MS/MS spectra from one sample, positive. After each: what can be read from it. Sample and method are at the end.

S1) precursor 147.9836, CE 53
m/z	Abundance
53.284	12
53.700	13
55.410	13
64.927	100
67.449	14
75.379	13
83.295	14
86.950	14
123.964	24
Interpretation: Likely inorganic or metal-containing ion. A better scan would help confirm this. Retention time: 40 s.

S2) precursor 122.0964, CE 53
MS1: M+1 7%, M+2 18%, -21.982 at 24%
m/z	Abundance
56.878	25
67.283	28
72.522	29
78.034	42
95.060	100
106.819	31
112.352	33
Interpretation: Tentative composition C8H12N+. A better scan would help confirm this. Much of the strong signal is not assigned to this ion. Retention time: 43 s.

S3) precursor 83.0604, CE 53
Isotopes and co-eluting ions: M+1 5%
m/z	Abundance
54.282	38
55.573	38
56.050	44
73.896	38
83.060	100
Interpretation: Ion formula C4H7N2+; adduct and structure open. A better scan would help confirm this. Retention time: 46 s.

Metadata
MS platform: Thermo Q Exactive Orbitrap
Sample metadata: run type: blank
Title: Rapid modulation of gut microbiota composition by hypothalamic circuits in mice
